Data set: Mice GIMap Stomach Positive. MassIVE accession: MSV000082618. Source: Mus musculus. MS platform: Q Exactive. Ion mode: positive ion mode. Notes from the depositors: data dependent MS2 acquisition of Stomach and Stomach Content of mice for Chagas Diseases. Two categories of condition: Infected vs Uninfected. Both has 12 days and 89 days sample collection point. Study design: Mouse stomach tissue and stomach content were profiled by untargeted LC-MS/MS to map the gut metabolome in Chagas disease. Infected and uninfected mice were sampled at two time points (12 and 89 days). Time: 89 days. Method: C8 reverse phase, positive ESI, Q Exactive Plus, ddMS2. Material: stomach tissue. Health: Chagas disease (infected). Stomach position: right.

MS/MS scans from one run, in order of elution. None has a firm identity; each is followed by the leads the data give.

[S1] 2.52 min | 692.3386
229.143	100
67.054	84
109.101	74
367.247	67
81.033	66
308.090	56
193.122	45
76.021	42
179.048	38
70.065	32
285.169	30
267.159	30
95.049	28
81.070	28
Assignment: Small ions: 109.101 C8H13+, 95.049 C6H7O+, 81.070 C6H9+, 81.033 C5H5O+, 70.065 C4H8N+, 67.054 C5H7+. Often a marker: 70.065 (proline immonium); isomers are possible. Formula: undetermined. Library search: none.

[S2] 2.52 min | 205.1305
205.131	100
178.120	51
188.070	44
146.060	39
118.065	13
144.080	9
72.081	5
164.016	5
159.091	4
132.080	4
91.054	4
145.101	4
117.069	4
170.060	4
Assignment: Best ion formula, uncertain: C10H18N2NaO+.

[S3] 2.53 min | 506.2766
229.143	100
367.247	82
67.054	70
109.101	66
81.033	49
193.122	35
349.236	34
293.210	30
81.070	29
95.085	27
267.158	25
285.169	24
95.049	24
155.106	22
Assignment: Ranked ion formulas (unconfirmed): C24H44NO8S+ (100% of fragment height). Under C24H44NO8S+: peaks explained: 367.247 C21H35O5+, 349.236 C21H33O4+, 293.210 C18H29O3+, 285.169 C15H25O5+, 267.158 C15H23O4+, 229.143 C12H21O4+, 193.122 C12H17O2+, 155.106 C9H15O2+, 109.101 C8H13+, 95.085 C7H11+, 95.049 C6H7O+, 81.070 C6H9+, 81.033 C5H5O+, 67.054 C5H7+. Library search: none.

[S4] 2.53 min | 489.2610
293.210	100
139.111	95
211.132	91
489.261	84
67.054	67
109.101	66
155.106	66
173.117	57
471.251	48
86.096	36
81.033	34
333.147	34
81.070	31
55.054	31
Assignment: Neutral losses: H2O to 471.251. Small ions: 173.117 C9H17O3+, 155.106 C9H15O2+, 139.111 C9H15O+, 109.101 C8H13+, 86.096 C5H12N+, 81.070 C6H9+, 81.033 C5H5O+, 67.054 C5H7+, 55.054 C4H7+. Often a marker: 86.096 (leucine or isoleucine immonium); isomers are possible. Ranked ion formulas (unconfirmed): C23H41N2O7S+ (100% of fragment height). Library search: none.

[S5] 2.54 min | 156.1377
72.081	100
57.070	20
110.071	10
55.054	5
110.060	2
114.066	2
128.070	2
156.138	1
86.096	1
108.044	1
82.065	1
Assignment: Ion C9H18NO+, likely [M+H]+ of C9H17NO; structure open. Confidence 0.85.
Candidates, with the chance of each: Imagabalin, CCCC(C)CC(N)CC(=O)O as [M+H-H2O]+, p=5%; 3-methyl-N-(2-methylprop-2-enyl)butanamide, C=C(C)CNC(=O)CC(C)C as [M+H]+, p=3%; 1-pyrrolidin-1-ylpentan-1-one, CCCCC(=O)N1CCCC1 as [M+H]+, p=3%; something else, p=89%
Peak formulas, by exact mass: 156.138 = C9H18NO+ (precursor); 72.081 = C4H10N+ loss of C5H8O; 57.070 = C4H9+ loss of C5H9NO; 55.054 = C4H7+

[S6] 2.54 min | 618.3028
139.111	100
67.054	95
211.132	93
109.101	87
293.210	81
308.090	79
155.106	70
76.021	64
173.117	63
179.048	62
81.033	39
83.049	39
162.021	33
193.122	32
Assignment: Best ion formula, uncertain: C28H48N3O10S+. Another ion of the same compound would help confirm this. Confidence 0.65.
Peak formulas, by exact mass: 293.210 = C18H29O3+; 211.132 = C12H19O3+; 193.122 = C12H17O2+; 173.117 = C9H17O3+; 162.021 = C5H8NO3S+; 155.106 = C9H15O2+; 139.111 = C9H15O+; 109.101 = C8H13+; 83.049 = C5H7O+; 81.033 = C5H5O+; 76.021 = C2H6NS+; 67.054 = C5H7+

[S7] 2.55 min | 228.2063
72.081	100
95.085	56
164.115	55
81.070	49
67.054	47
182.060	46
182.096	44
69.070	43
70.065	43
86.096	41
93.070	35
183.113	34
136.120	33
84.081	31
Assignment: The ion is C12H26N3O+. This scan alone may not settle the call. Confidence 0.94.
Peak formulas, by exact mass: 95.085 = C7H11+; 93.070 = C7H9+; 86.096 = C5H12N+; 84.081 = C5H10N+; 81.070 = C6H9+; 72.081 = C4H10N+; 70.065 = C4H8N+; 69.070 = C5H9+; 67.054 = C5H7+

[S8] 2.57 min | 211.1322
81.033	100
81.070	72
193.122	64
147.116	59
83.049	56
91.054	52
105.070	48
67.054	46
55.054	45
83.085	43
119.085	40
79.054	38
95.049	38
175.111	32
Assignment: Neutral losses: H2O to 193.122, 2 H2O to 175.111, CH2O2 + H2O to 147.116. Small ions: 147.116 C11H15+, 119.085 C9H11+, 105.070 C8H9+, 95.049 C6H7O+, 91.054 C7H7+, 83.085 C6H11+, 83.049 C5H7O+, 81.070 C6H9+, 81.033 C5H5O+, 79.054 C6H7+, 67.054 C5H7+, 55.054 C4H7+. Often a marker: 91.054 (benzyl or tropylium); isomers are possible. Formula: undetermined. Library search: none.

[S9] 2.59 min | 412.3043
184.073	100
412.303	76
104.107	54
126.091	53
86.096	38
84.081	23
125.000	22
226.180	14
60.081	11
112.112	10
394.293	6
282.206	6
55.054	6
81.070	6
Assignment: Small ions: 126.091 C7H12NO+, 112.112 C7H14N+, 104.107 C5H14NO+, 86.096 C5H12N+, 84.081 C5H10N+, 81.070 C6H9+, 60.081 C3H10N+, 55.054 C4H7+. Often a marker: 104.107 (choline), 84.081 (lysine or pipecolate immonium); isomers are possible. Formula: undetermined. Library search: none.

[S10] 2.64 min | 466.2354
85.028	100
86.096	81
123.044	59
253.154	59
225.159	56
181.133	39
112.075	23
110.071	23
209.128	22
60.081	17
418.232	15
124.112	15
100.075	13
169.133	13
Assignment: Neutral losses: CH4S to 418.232. Ranked ion formulas (unconfirmed): C23H36N3O5S+ (100% of fragment height). If right, neutral C23H35N3O5S, [M+H]+. Under C23H36N3O5S+: assigned ions: 418.232 C22H32N3O5+, 253.154 C13H21N2O3+, 225.159 C12H21N2O2+, 209.128 C11H17N2O2+, 181.133 C10H17N2O+, 169.133 C9H17N2O+, 124.112 C8H14N+, 123.044 C7H7O2+, 112.075 C6H10NO+, 110.071 C5H8N3+, 100.075 C5H10NO+, 86.096 C5H12N+, 85.028 C4H5O2+, 60.081 C3H10N+. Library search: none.

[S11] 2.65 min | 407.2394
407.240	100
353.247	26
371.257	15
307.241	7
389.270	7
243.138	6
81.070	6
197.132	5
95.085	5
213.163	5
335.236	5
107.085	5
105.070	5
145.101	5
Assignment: Small ions: 145.101 C11H13+, 107.085 C8H11+, 105.070 C8H9+, 95.085 C7H11+, 81.070 C6H9+. Formula: undetermined. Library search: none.

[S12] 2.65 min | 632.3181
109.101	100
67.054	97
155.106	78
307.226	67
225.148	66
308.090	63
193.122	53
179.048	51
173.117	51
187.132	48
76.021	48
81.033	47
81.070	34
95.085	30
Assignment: Best ion formula, uncertain: C29H50N3O10S+. Confidence 0.72.
Peak formulas, by exact mass: 307.226 = C19H31O3+; 225.148 = C13H21O3+; 193.122 = C12H17O2+; 187.132 = C10H19O3+; 173.117 = C9H17O3+; 155.106 = C9H15O2+; 109.101 = C8H13+; 95.085 = C7H11+; 81.070 = C6H9+; 81.033 = C5H5O+; 76.021 = C2H6NS+; 67.054 = C5H7+

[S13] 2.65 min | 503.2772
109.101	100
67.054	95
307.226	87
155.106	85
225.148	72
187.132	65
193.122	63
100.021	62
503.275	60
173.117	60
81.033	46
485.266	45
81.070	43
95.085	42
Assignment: Best ion formula, uncertain: C24H43N2O7S+. Confidence 0.54.
Peak formulas, by exact mass: 503.275 = C24H43N2O7S+ (precursor); 485.266 = C24H41N2O6S+ loss of H2O; 307.226 = C19H31O3+; 225.148 = C13H21O3+; 193.122 = C12H17O2+; 187.132 = C10H19O3+; 173.117 = C9H17O3+; 155.106 = C9H15O2+; 109.101 = C8H13+; 100.021 = C4H6NS+; 95.085 = C7H11+; 81.070 = C6H9+; 81.033 = C5H5O+; 67.054 = C5H7+

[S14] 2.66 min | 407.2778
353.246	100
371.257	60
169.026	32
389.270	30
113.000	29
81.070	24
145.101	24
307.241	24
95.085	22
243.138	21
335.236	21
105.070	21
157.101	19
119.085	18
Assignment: Neutral losses: 2 H2O to 371.257, 3 H2O to 353.246. Small ions: 157.101 C12H13+, 145.101 C11H13+, 119.085 C9H11+, 105.070 C8H9+, 95.085 C7H11+, 81.070 C6H9+. Formula: undetermined. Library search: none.

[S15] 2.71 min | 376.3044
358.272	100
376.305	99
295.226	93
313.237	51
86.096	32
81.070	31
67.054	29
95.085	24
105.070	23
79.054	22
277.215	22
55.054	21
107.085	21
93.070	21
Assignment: Best ion formula, uncertain: C20H42NO5+. This scan alone may not settle the call. Confidence 0.83.
Peak formulas, by exact mass: 376.305 = C20H42NO5+ (precursor); 313.237 = C18H33O4+ loss of C2H9NO; 295.226 = C18H31O3+ loss of C2H11NO2; 277.215 = C18H29O2+ loss of C2H13NO3; 107.085 = C8H11+; 105.070 = C8H9+; 95.085 = C7H11+; 93.070 = C7H9+; 81.070 = C6H9+; 79.054 = C6H7+; 67.054 = C5H7+; 55.054 = C4H7+

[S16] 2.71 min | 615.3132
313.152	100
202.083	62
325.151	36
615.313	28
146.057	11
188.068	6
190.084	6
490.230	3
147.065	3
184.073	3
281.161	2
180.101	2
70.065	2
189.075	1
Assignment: Likely Urobilinogen, CCC1=C(C)C(Cc2[nH]c(Cc3[nH]c(CC4NC(=O)C(C)=C4CC)c(C)c3CCC(=O)O)c(CCC(=O)O)c2C)NC1=O (C33H44N4O6, [M+Na]+). Confidence 0.74.
Candidates for C33H44N4O6 [M+Na]+, with the chance of each: Urobilinogen, CCC1=C(C)C(Cc2[nH]c(Cc3[nH]c(CC4NC(=O)C(C)=C4CC)c(C)c3CCC(=O)O)c(CCC(=O)O)c2C)NC1=O, p=74%; CCC1=C(C)C(Cc2[nH]c(Cc3[nH]c(CC4NC(=O)C(CC)=C4C)c(C)c3CCC(=O)O)c(CCC(=O)O)c2C)NC1=O, p=8%; something else, p=18%
Peak formulas, by exact mass: 615.313 = C33H44N4NaO6+ (precursor); 325.151 = C17H22N2NaO3+; 313.152 = C16H22N2NaO3+; 202.083 = C10H13NNaO2+; 190.084 = C9H13NNaO2+; 188.068 = C9H11NNaO2+; 146.057 = C7H9NNaO+

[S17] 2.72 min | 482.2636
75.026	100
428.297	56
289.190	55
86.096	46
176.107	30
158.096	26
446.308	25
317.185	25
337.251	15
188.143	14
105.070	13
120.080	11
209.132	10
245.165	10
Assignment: Small ions: 158.096 C11H12N+, 120.080 C8H10N+, 105.070 C8H9+, 86.096 C5H12N+. Often a marker: 86.096 (leucine or isoleucine immonium); isomers are possible. Formula: undetermined. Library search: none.

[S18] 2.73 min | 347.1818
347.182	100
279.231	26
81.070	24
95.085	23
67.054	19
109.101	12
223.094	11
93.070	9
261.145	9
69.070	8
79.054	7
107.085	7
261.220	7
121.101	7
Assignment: Best ion formula, uncertain: C18H28NaO5+. Confidence 0.69.
Peak formulas, by exact mass: 347.182 = C18H28NaO5+ (precursor); 261.145 = C14H22NaO3+ loss of C4H6O2; 223.094 = C10H16NaO4+; 121.101 = C9H13+; 109.101 = C8H13+; 107.085 = C8H11+; 95.085 = C7H11+; 93.070 = C7H9+; 81.070 = C6H9+; 79.054 = C6H7+; 69.070 = C5H9+; 67.054 = C5H7+

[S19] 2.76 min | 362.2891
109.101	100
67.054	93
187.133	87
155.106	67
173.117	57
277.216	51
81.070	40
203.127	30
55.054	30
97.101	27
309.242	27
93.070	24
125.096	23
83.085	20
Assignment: Ion C19H40NO5+, likely [M+NH4]+ of C19H36O5; structure open. Confidence 0.99.
Peak formulas, by exact mass: 309.242 = C19H33O3+ loss of 2 H2O + NH3; 277.216 = C18H29O2+ loss of CH11NO3; 203.127 = C10H19O4+; 187.133 = C10H19O3+; 173.117 = C9H17O3+; 155.106 = C9H15O2+; 125.096 = C8H13O+; 109.101 = C8H13+; 97.101 = C7H13+; 93.070 = C7H9+; 83.085 = C6H11+; 81.070 = C6H9+; 67.054 = C5H7+; 55.054 = C4H7+

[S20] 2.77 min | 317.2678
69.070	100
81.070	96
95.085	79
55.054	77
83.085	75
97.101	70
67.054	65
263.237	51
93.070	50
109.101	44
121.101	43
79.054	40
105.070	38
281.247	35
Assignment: [M+H]+ of C18H36O4; probably 9,10-Dihydroxystearic acid, CCCCCCCCC(O)C(O)CCCCCCCC(=O)O or a near isomer. Confidence 0.83.
Peak formulas, by exact mass: 281.247 = C18H33O2+ loss of 2 H2O; 263.237 = C18H31O+ loss of 3 H2O; 121.101 = C9H13+; 109.101 = C8H13+; 105.070 = C8H9+; 97.101 = C7H13+; 95.085 = C7H11+; 93.070 = C7H9+; 83.085 = C6H11+; 81.070 = C6H9+; 79.054 = C6H7+; 69.070 = C5H9+; 67.054 = C5H7+; 55.054 = C4H7+

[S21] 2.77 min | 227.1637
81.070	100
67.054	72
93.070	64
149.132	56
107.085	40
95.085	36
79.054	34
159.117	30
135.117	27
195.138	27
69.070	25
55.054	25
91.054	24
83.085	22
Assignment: Neutral losses: CH4O to 195.138. Small ions: 149.132 C11H17+, 135.117 C10H15+, 107.085 C8H11+, 95.085 C7H11+, 93.070 C7H9+, 83.085 C6H11+, 81.070 C6H9+, 79.054 C6H7+, 69.070 C5H9+, 67.054 C5H7+, 55.054 C4H7+. Formula: undetermined. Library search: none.

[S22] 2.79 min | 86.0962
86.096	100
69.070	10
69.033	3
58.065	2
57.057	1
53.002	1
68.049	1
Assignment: Ion C5H12N+, likely [M+H]+ of C5H11N; structure open. Confidence 0.80.
Candidates for C5H11N [M+H]+, with the chance of each: pentan-2-imine, CCCC(C)=N, p=7%; Piperidine, C1CCNCC1, p=7%; something else, p=86%
Peak formulas, by exact mass: 86.096 = C5H12N+ (precursor); 69.070 = C5H9+ loss of NH3; 58.065 = C3H8N+ loss of C2H4

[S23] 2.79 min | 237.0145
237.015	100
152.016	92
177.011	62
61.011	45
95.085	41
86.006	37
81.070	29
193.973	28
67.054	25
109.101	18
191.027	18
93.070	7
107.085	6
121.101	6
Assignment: Tentatively 2-(4,5-dihydro-1,3-thiazol-2-yl)-1,3-benzothiazol-6-ol, Oc1ccc2nc(C3=NCCS3)sc2c1 (C10H8N2OS2, [M+H]+). Confidence 0.50.
Candidates for C10H8N2OS2 [M+H]+, with the chance of each: 2-(4,5-dihydro-1,3-thiazol-2-yl)-1,3-benzothiazol-6-ol, Oc1ccc2nc(C3=NCCS3)sc2c1, p=50%; 2-(4,5-dihydro-1,3-thiazol-2-yl)-1,2-benzothiazol-3-one, O=c1c2ccccc2sn1C1=NCCS1, p=4%; 2-(4,5-dihydro-1,3-thiazol-2-yl)-1,3-benzothiazol-4-ol, Oc1cccc2sc(C3=NCCS3)nc12, p=4%; something else, p=42%
Peak formulas, by exact mass: 237.015 = C10H9N2OS2+ (precursor); 191.027 = C9H7N2OS+ loss of CH2S; 177.011 = C8H5N2OS+ loss of C2H4S; 152.016 = C7H6NOS+ loss of C3H3NS; 86.006 = C3H4NS+; 61.011 = C2H5S+

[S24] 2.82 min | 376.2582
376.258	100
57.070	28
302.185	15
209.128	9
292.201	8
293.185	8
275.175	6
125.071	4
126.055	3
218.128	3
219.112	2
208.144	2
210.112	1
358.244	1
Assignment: Likely CC(C)(C)C(=O)Nc1cc(NC(=O)C(C)(C)C)cc(NC(=O)C(C)(C)C)c1 (C21H33N3O3, [M+H]+). Confidence 0.75.
Candidates for C21H33N3O3 [M+H]+, with the chance of each: CC(C)(C)C(=O)Nc1cc(NC(=O)C(C)(C)C)cc(NC(=O)C(C)(C)C)c1, p=75%; something else, p=25%
Peak formulas, by exact mass: 376.258 = C21H34N3O3+ (precursor); 302.185 = C17H24N3O2+ loss of C4H10O; 293.185 = C16H25N2O3+ loss of C5H9N; 292.201 = C16H26N3O2+ (*Nc1cc(NC(=O)C(C)(C)C)cc(NC(=O)C(C)(C)C)c1); 275.175 = C16H23N2O2+ (*c1cc(NC(=O)C(C)(C)C)cc(NC(=O)C(C)(C)C)c1); 219.112 = C12H15N2O2+; 218.128 = C12H16N3O+; 209.128 = C11H17N2O2+; 208.144 = C11H18N3O+; 126.055 = C6H8NO2+; 125.071 = C6H9N2O+; 57.070 = C4H9+ (*C(C)(C)C)

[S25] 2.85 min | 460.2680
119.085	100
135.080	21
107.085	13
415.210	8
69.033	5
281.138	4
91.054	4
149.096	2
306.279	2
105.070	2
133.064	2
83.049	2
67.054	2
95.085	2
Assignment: Ranked ion formulas (unconfirmed): C26H38NO6+ (97% of fragment height). Under C26H38NO6+: assigned ions: 415.210 C24H31O6+, 281.138 C15H21O5+, 135.080 C9H11O+, 119.085 C9H11+, 107.085 C8H11+, 91.054 C7H7+, 69.033 C4H5O+. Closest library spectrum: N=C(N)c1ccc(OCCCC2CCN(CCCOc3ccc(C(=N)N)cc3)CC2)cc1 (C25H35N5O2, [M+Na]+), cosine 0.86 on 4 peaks; too weak to name it.

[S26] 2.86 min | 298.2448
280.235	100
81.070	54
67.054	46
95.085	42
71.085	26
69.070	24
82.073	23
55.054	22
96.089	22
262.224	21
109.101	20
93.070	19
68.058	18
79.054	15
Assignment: The ion is C18H33O3+. What was isolated is the M+1 isotope of that ion. Confidence 0.98.

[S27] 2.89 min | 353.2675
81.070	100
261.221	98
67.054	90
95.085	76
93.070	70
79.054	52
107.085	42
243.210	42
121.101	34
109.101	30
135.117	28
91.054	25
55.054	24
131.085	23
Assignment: Tentatively the lipid MG 18:3 (C21H36O4, [M+H]+). Confidence 0.57.
Peak formulas, by exact mass: 261.221 = C18H29O+ loss of C3H8O3; 243.210 = C18H27+; 135.117 = C10H15+; 131.085 = C10H11+; 121.101 = C9H13+; 109.101 = C8H13+; 107.085 = C8H11+; 95.085 = C7H11+; 93.070 = C7H9+; 91.054 = C7H7+; 81.070 = C6H9+; 79.054 = C6H7+; 67.054 = C5H7+; 55.054 = C4H7+

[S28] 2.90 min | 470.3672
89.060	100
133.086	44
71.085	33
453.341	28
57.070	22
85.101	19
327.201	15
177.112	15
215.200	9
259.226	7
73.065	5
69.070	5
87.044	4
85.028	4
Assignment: Tentatively CCCCCCCCCOCCOCCOCCOCCOCCOCCOCCO or a related isomer (C23H48O8, [M+NH4]+). Likely class: Organooxygen compounds. Confidence 0.52.
Candidates for C23H48O8 [M+NH4]+, with the chance of each: CCCCCCCCCOCCOCCOCCOCCOCCOCCOCCO, p=39%; something else, p=61%
Peak formulas, by exact mass: 453.341 = C23H49O8+ loss of NH3; 327.201 = C14H31O8+; 215.200 = C13H27O2+; 177.112 = C8H17O4+; 133.086 = C6H13O3+; 89.060 = C4H9O2+; 87.044 = C4H7O2+; 85.101 = C6H13+; 73.065 = C4H9O+; 71.085 = C5H11+; 69.070 = C5H9+; 57.070 = C4H9+

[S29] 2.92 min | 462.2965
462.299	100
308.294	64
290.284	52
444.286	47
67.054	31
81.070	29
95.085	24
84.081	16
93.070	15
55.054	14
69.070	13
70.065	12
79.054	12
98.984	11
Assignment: Probably LPE O-18:3, C23H44NO6P, as [M+H]+. Confidence 0.84.
Peak formulas, by exact mass: 462.299 = C23H45NO6P+ (precursor); 444.286 = C23H43NO5P+ loss of H2O; 308.294 = C20H38NO+; 290.284 = C20H36N+; 98.984 = H4O4P+; 95.085 = C7H11+; 93.070 = C7H9+; 84.081 = C5H10N+; 81.070 = C6H9+; 79.054 = C6H7+; 70.065 = C4H8N+; 69.070 = C5H9+; 67.054 = C5H7+; 55.054 = C4H7+
